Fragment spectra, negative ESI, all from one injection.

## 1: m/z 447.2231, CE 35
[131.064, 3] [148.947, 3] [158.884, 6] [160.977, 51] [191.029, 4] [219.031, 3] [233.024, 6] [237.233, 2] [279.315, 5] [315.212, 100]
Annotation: Best ion formula, uncertain: C21H35O10-. Another ion of the same compound would help confirm this. Some main peaks are unassigned, so the spectrum may be mixed. RT 3084 s.

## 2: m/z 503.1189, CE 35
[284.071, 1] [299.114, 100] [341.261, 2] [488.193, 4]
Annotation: Composition C24H23O12-; not identified further. This scan alone may not settle the call. RT 3066 s.

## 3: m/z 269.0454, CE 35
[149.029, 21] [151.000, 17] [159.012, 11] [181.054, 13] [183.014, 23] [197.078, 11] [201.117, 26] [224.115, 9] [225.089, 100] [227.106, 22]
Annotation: Best ion formula, uncertain: C15H9O5-. Some main peaks are unassigned, so the spectrum may be mixed. RT 3004 s.

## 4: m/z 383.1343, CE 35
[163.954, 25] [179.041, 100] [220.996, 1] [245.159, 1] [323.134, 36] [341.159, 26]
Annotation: Best ion formula, uncertain: C18H23O9-. RT 2943 s.

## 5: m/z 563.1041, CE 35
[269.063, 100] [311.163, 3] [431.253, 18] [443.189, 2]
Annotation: Best ion formula, uncertain: C25H23O15-. This scan alone may not settle the call. RT 2994 s.

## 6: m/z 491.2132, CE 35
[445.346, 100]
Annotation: Best ion formula, uncertain: C22H35O12-. This scan alone may not settle the call. Some main peaks are unassigned, so the spectrum may be mixed. RT 2953 s.

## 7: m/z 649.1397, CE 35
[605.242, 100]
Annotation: Best ion formula, uncertain: C29H29O17-. This scan alone may not settle the call. Some main peaks are unassigned, so the spectrum may be mixed. RT 2889 s.

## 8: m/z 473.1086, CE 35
[268.050, 37] [269.083, 100] [C16H13O4-] [270.185, 6] [283.160, 1] [311.083, 7] [413.173, 37] [414.219, 2]
Annotation: Ion C23H21O11-, likely [M-H]- of C23H22O11; structure open. This scan alone may not settle the call. Estimated probability 0.92. RT 3044 s.

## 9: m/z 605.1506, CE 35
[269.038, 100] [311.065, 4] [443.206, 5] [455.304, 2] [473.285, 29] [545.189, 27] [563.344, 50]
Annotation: Composition C28H29O15-; not identified further. This scan alone may not settle the call. Some main peaks are unassigned, so the spectrum may be mixed. RT 3025 s.

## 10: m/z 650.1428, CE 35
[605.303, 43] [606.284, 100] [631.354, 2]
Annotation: Best ion formula, uncertain: C29H29O17-. The selected precursor is its M+1 isotope peak. RT 2891 s.

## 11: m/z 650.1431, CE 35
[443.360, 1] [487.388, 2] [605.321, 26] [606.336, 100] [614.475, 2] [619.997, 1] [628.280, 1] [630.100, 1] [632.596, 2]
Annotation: Best ion formula, uncertain: C29H29O17-. The selected precursor is its M+1 isotope peak. RT 2863 s.

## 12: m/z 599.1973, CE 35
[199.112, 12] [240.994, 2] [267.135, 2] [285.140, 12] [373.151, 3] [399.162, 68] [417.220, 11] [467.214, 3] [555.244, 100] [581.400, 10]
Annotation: Best ion formula, uncertain: C27H35O15-. This scan alone may not settle the call. Some main peaks are unassigned, so the spectrum may be mixed. RT 3068 s.

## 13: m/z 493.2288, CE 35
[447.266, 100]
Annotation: Best ion formula, uncertain: C22H37O12-. This scan alone may not settle the call. Some main peaks are unassigned, so the spectrum may be mixed. RT 3016 s.

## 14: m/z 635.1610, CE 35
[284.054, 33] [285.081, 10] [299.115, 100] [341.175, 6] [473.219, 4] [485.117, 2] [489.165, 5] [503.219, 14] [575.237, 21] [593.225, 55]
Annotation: Best ion formula, uncertain: C29H31O16-. This scan alone may not settle the call. RT 2910 s.

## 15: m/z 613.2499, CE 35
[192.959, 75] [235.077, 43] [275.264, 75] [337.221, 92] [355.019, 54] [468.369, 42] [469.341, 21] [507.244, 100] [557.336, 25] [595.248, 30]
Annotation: Best ion formula, uncertain: C29H41O14-. This scan alone may not settle the call. RT 3051 s.

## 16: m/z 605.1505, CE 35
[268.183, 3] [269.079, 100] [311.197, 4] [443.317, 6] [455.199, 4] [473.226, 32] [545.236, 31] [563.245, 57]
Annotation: Composition C28H29O15-; not identified further. This scan alone may not settle the call. Some main peaks are unassigned, so the spectrum may be mixed. RT 3084 s.

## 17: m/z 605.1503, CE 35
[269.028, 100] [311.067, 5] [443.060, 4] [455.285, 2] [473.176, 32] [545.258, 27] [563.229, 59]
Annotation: Best ion formula, uncertain: C28H29O15-. This scan alone may not settle the call. Some main peaks are unassigned, so the spectrum may be mixed. RT 2892 s.

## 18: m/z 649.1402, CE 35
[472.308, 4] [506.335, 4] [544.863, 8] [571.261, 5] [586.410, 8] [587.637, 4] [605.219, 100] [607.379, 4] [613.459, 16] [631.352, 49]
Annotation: Best ion formula, uncertain: C29H29O17-. This scan alone may not settle the call. Some main peaks are unassigned, so the spectrum may be mixed. RT 2911 s.

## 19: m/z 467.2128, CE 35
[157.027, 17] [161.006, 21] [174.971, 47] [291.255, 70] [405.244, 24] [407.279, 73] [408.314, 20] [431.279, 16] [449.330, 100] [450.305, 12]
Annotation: Best ion formula, uncertain: C20H35O12-. Some main peaks are unassigned, so the spectrum may be mixed. RT 2849 s.

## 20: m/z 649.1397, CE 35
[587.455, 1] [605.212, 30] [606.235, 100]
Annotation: Best ion formula, uncertain: C29H29O17-. This scan alone may not settle the call. Some main peaks are unassigned, so the spectrum may be mixed. RT 2889 s.

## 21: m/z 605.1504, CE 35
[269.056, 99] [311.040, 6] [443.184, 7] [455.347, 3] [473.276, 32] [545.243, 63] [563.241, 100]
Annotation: Best ion formula, uncertain: C28H29O15-. This scan alone may not settle the call. Some main peaks are unassigned, so the spectrum may be mixed. RT 2863 s.

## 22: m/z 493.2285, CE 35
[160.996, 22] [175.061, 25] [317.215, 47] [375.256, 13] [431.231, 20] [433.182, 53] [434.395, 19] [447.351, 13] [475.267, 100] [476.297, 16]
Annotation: Best ion formula, uncertain: C22H37O12-. This scan alone may not settle the call. Some main peaks are unassigned, so the spectrum may be mixed. RT 3029 s.

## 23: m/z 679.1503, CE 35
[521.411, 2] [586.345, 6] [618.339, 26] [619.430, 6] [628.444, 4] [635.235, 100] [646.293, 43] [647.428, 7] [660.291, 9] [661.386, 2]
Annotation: Composition C30H31O18-; not identified further. This scan alone may not settle the call. Some main peaks are unassigned, so the spectrum may be mixed. RT 2950 s.

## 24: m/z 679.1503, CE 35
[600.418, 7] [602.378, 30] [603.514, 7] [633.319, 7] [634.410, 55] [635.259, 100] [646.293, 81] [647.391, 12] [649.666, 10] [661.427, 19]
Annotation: Best ion formula, uncertain: C30H31O18-. This scan alone may not settle the call. Some main peaks are unassigned, so the spectrum may be mixed. RT 3054 s.

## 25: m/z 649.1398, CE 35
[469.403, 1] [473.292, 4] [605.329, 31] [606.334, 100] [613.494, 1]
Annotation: Best ion formula, uncertain: C29H29O17-. This scan alone may not settle the call. Some main peaks are unassigned, so the spectrum may be mixed. RT 2865 s.

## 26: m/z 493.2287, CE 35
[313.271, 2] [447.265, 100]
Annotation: Best ion formula, uncertain: C22H37O12-. This scan alone may not settle the call. Some main peaks are unassigned, so the spectrum may be mixed. RT 3018 s.

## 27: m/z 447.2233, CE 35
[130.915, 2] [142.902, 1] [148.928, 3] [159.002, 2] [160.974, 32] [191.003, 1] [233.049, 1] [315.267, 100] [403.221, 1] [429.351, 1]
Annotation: Best ion formula, uncertain: C21H35O10-. This scan alone may not settle the call. Some main peaks are unassigned, so the spectrum may be mixed. RT 2980 s.

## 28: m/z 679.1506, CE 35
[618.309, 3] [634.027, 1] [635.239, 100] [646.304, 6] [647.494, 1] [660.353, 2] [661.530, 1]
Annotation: Best ion formula, uncertain: C30H31O18-. This scan alone may not settle the call. Some main peaks are unassigned, so the spectrum may be mixed. RT 2977 s.

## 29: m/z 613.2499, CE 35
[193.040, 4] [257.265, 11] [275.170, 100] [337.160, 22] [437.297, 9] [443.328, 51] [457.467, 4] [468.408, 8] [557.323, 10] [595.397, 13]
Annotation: Best ion formula, uncertain: C29H41O14-. Some main peaks are unassigned, so the spectrum may be mixed. RT 2993 s.

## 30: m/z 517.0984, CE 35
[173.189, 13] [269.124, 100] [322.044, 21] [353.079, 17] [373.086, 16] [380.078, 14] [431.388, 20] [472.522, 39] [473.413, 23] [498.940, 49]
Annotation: Best ion formula, uncertain: C24H21O13-. Another ion of the same compound would help confirm this. Some main peaks are unassigned, so the spectrum may be mixed. RT 2995 s.

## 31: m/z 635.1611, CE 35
[284.082, 20] [299.129, 100] [C18H19O4-] [341.125, 6] [C16H21O8-] [473.192, 3] [503.073, 2] [575.279, 8] [593.265, 16]
Annotation: Best ion formula, uncertain: C29H31O16-. This scan alone may not settle the call. Estimated probability 0.78. RT 2935 s.
Possible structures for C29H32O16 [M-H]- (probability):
  0.07 COc1ccc(-c2cc(=O)c3c(O)cc(OC4OC(COC(C)=O)C(O)C(O)C4OC4OCC(O)(CO)C4O)cc3o2)cc1O
  0.03 COc1cc(-c2cc(=O)c3c(O)cc(OC4OC(COC(C)=O)C(O)C(O)C4OC4OCC(O)(CO)C4O)cc3o2)ccc1O
  0.90 not listed

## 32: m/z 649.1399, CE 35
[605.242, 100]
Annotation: Best ion formula, uncertain: C29H29O17-. This scan alone may not settle the call. Some main peaks are unassigned, so the spectrum may be mixed. RT 2863 s.

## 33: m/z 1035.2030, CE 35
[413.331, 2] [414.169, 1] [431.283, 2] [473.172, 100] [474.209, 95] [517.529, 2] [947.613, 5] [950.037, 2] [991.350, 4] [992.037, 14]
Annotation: Best ion formula, uncertain: C48H43O26-. This scan alone may not settle the call. RT 3001 s.

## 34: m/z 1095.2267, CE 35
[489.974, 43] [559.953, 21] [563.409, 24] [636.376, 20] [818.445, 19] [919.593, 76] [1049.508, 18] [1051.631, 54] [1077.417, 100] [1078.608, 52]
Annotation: Best ion formula, uncertain: C50H47O28-. Another ion of the same compound would help confirm this. Some main peaks are unassigned, so the spectrum may be mixed. RT 3055 s.

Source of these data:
Listed for the study as a whole: Petroselinum crispum, blank sample
MS platform: LTQ-FT (Thermo Fisher Scientific)
Sample: cultivar: Paramount; organism: Petroselinum crispum; tissue: shoot
Data set: LC-MS analysis of parsley
